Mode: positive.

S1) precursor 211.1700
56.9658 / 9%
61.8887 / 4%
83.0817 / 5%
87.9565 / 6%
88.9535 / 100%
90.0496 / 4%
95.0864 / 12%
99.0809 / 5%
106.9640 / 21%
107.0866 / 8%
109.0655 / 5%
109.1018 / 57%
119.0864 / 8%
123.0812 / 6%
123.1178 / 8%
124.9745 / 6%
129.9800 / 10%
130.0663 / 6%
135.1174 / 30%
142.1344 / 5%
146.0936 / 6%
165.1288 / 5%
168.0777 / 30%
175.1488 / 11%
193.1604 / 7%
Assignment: Tentative composition C13H23O2+. Some main peaks are unassigned, so the spectrum may be mixed. tR 550 s.

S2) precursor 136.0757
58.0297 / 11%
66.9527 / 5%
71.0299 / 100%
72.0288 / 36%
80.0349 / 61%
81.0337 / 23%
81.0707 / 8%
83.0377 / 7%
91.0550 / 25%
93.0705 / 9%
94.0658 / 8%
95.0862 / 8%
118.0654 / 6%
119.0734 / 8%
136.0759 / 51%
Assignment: Composition C8H10NO+; not identified further. Some main peaks are unassigned, so the spectrum may be mixed. tR 600 s.

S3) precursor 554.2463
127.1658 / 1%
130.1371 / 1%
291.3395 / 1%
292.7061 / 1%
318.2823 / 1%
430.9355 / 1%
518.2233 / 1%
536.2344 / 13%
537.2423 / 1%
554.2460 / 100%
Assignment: Tentative formulas, best first: C23H40NO14+ 0.42. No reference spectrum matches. tR 607 s.

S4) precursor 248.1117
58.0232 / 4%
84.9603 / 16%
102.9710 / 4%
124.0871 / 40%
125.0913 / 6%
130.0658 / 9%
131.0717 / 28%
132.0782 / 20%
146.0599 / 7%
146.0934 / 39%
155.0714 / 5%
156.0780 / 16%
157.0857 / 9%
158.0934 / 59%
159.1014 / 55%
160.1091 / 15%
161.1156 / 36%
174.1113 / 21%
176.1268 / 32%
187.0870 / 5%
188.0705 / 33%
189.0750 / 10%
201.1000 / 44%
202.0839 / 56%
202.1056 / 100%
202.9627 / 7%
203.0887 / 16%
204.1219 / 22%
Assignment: Neutral losses: CO2 to 204.1219, C2H2O3 to 174.1113. Fragments with one fitting formula: 130.0658 C9H8N+, 124.0871 C6H10N3+. No formula scored well. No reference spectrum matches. tR 551 s.

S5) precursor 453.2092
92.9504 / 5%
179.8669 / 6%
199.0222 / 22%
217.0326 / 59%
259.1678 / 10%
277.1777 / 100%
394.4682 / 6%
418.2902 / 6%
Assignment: Tentative composition C21H34NaO9+. tR 534 s.
Fragment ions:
- 199.0222 C6H8NaO6+
- 217.0326 C6H10NaO7+
- 259.1678 C15H24NaO2+ (loss of C6H10O7)
- 277.1777 C15H26NaO3+ (loss of C6H8O6)

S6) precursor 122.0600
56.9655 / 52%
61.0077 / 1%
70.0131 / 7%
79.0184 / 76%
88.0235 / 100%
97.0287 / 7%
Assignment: Tentative composition C7H8NO+. The call may need more than this one scan. Some main peaks are unassigned, so the spectrum may be mixed. tR 572 s.

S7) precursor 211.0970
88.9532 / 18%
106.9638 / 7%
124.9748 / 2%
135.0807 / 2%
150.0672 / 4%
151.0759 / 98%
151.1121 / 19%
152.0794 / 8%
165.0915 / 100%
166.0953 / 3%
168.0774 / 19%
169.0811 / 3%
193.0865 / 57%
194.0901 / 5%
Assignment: Tentatively 3-(3,5-dimethoxyphenyl)propanoic acid, COc1cc(CCC(=O)O)cc(OC)c1 or a related isomer (C11H14O4, [M+H]+). Likely class: Phenylpropanoic acids. tR 646 s.
Possible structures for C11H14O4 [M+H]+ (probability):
- 3-(3,5-dimethoxyphenyl)propanoic acid, COc1cc(CCC(=O)O)cc(OC)c1 0.38
- none of these 0.62
Fragment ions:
- 151.0759 C9H11O2+ (loss of C2H4O2)
- 165.0915 C10H13O2+ (loss of CH2O2)
- 193.0865 C11H13O3+ (loss of H2O)

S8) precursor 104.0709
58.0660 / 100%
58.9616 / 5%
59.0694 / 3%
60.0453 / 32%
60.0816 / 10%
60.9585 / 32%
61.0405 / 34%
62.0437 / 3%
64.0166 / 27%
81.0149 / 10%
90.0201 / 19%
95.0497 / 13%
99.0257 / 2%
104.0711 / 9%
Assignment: Ion C4H10NO2+, likely [M+H]+ of C4H9NO2; structure open. tR 599 s.

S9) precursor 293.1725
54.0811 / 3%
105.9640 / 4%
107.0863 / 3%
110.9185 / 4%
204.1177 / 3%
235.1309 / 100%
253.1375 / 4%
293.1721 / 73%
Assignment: Tentative composition C15H26NaO4+. tR 627 s.
Fragment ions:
- 235.1309 C12H20NaO3+ (loss of C3H6O)
- 293.1721 C15H26NaO4+ precursor

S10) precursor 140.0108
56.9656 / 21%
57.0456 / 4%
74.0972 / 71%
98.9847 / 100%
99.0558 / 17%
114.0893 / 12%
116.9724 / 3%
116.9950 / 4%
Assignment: Tentative composition C2H7NO4P+. The call may need more than this one scan. tR 645 s.

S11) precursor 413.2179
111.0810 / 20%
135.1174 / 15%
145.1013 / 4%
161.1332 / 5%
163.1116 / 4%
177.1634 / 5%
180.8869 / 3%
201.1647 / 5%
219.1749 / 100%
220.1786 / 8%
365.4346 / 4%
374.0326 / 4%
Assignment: Tentative formulas, best first: C21H33O8+ 0.61; C22H29N4O4+ 0.38. If right, neutral C21H32O8, [M+H]+. Under C21H33O8+: peaks explained: 219.1749 C15H23O+, 201.1647 C15H21+, 163.1116 C11H15O+, 161.1332 C12H17+, 135.1174 C10H15+, 111.0810 C7H11O+. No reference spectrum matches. tR 560 s.

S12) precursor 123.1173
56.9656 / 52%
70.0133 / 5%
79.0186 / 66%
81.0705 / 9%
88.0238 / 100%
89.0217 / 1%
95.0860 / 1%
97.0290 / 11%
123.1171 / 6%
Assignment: Tentative composition C9H15+. Some main peaks are unassigned, so the spectrum may be mixed. tR 608 s.

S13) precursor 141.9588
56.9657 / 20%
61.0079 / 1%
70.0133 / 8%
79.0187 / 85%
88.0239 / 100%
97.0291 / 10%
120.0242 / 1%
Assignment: No formula scored well. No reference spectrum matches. tR 560 s.

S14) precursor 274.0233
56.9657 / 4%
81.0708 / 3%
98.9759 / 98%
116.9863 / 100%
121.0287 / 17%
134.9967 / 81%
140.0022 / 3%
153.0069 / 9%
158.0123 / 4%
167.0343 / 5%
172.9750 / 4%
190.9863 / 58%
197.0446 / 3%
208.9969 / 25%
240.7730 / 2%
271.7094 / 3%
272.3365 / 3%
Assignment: Probably not a sample metabolite as such: calcium adduct ion, CaC8H12NO7+. tR 609 s.

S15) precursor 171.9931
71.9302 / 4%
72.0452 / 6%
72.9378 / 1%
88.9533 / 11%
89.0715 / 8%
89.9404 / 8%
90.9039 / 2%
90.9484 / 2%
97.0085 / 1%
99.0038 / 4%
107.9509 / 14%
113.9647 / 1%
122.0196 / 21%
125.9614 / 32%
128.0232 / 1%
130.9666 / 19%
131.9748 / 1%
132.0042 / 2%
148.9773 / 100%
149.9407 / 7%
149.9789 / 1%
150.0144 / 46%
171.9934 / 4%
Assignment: Reads as inorganic or metal-containing ion. tR 533 s.

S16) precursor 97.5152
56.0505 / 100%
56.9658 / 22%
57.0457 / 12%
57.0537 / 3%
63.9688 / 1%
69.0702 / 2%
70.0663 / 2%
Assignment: No formula scored well. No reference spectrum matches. tR 632 s.

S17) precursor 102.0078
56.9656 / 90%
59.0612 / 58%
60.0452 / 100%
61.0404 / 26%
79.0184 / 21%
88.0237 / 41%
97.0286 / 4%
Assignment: Fragments with one fitting formula: 79.0184 C5H3O+. No formula scored well. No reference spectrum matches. tR 615 s.

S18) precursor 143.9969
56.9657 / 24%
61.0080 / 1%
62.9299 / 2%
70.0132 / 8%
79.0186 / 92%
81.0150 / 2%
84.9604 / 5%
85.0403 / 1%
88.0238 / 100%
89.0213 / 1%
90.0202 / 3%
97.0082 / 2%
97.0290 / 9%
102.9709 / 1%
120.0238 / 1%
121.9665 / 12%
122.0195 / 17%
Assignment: Fragments with one fitting formula: 97.0290 C5H5O2+, 79.0186 C5H3O+. No formula scored well. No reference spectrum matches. tR 548 s.

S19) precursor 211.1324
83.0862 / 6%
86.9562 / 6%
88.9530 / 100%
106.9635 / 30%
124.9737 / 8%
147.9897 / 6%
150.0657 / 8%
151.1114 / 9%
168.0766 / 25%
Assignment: Fragments with one fitting formula: 168.0766 C7H10N3O2+, 83.0862 C6H11+. No formula scored well. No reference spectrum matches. tR 589 s.

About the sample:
Source: Equus caballus
Study design: Plasma from Arabian horses with equine metabolic syndrome (obesity, hyperinsulinemia) and matched controls was profiled by untargeted LC-MS to find metabolic markers. Groups are control, EMS and EMS treated.
Method: dd-MS2 acquisition
Material: blood plasma
Health: equine metabolic syndrome
Title: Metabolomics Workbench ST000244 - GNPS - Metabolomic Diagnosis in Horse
